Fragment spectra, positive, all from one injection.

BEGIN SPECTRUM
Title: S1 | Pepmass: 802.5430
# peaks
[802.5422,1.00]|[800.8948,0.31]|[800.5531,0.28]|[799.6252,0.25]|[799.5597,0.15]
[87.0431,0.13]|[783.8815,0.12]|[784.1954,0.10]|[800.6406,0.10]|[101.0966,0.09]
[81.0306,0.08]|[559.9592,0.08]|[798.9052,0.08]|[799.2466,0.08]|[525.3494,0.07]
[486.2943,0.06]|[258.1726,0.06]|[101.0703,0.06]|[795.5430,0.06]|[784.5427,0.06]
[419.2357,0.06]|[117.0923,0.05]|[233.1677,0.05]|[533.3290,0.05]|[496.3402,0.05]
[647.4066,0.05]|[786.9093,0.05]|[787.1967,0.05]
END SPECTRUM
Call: Small ions: 101.0966 C6H13O+, 101.0703 C4H9N2O+. No formula scored well. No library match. It comes off at 10.1 min.

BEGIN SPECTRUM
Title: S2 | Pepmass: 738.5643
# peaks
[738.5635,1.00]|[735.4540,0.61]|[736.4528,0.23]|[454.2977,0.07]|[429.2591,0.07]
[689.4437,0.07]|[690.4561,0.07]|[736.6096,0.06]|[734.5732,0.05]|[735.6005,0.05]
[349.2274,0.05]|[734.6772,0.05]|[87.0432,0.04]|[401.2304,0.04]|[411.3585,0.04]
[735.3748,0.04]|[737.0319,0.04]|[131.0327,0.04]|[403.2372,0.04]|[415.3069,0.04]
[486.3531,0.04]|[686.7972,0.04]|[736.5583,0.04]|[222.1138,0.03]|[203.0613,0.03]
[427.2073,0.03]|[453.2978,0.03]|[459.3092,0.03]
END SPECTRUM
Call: Composition C44H77NNaO6+; not identified further. This ion alone may not settle the call. It comes off at 10.2 min.

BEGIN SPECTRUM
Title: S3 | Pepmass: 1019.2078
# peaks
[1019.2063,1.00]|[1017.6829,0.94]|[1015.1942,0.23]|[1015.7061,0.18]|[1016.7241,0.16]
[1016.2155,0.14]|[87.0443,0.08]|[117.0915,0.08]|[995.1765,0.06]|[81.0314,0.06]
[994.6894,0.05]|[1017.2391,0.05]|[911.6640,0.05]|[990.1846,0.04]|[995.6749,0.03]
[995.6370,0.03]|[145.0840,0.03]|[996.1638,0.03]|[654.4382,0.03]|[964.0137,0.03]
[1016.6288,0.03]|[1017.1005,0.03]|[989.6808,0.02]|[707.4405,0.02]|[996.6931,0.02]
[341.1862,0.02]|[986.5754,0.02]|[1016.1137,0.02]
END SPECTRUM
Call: Small ions: 117.0915 C6H13O2+, 87.0443 C4H7O2+. No formula scored well. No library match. It comes off at 10.2 min.

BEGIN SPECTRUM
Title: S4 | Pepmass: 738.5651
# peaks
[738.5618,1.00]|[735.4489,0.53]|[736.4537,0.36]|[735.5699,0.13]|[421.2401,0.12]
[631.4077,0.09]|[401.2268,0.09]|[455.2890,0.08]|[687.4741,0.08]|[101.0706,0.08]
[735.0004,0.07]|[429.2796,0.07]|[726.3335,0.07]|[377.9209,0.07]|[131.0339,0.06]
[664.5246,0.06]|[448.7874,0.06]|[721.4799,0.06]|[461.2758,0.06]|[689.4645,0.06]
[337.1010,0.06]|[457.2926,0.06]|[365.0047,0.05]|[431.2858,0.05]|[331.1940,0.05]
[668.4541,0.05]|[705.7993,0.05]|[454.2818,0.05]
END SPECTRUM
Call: Composition C44H77NNaO6+; not identified further. This ion alone may not settle the call. It comes off at 10.2 min.

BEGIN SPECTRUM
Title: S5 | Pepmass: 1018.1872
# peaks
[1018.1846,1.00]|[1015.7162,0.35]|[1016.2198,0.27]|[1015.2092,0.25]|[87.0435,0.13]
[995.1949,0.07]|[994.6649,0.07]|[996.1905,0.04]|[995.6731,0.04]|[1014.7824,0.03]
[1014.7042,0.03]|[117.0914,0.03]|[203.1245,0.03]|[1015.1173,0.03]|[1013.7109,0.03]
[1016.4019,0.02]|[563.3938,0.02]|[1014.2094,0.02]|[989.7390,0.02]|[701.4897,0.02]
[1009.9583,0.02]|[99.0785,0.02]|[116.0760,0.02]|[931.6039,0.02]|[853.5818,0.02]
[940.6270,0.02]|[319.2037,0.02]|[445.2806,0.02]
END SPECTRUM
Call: Small ions: 117.0914 C6H13O2+, 87.0435 C4H7O2+. No formula scored well. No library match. It comes off at 10.2 min.

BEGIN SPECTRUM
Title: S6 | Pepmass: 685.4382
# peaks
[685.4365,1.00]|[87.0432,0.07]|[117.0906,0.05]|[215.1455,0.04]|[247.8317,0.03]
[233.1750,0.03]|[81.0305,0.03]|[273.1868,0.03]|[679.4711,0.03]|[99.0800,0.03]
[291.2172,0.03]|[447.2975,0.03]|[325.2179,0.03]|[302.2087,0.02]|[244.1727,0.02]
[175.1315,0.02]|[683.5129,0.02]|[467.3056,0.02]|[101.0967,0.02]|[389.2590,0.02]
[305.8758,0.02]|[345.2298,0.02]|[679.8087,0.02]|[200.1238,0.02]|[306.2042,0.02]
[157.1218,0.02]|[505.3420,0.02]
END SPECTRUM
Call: Ion formula probably C42H63NaO4P+. This ion alone may not settle the call. It comes off at 10.2 min.

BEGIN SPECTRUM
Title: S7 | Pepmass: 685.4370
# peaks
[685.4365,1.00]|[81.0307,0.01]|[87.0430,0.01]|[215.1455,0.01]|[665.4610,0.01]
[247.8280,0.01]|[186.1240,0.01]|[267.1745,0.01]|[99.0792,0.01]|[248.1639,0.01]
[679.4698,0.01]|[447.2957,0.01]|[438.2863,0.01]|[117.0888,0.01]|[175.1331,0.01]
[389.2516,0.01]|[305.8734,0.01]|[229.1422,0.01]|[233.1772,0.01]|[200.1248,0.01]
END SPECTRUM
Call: Ion formula probably C42H63NaO4P+. This ion alone may not settle the call. It comes off at 10.3 min.

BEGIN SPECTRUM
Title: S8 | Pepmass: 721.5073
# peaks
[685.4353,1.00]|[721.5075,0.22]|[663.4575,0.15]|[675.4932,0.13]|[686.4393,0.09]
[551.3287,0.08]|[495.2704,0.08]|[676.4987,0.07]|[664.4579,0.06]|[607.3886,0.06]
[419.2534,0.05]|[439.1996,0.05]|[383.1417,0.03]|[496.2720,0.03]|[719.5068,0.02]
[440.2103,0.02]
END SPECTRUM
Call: Ion formula probably C44H70N2O4P+. This ion alone may not settle the call. Much of the strong signal is not assigned to this ion. It comes off at 10.3 min.

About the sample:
Species: Homo sapiens
Mass spectrometer: maXis
Preparation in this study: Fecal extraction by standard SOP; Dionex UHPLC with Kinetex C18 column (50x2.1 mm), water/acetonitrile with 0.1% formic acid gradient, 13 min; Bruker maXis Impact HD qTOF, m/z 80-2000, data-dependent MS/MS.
Material: feces
Project: Danone fermentation study
Tags: fecal, fermentation, fermented foods
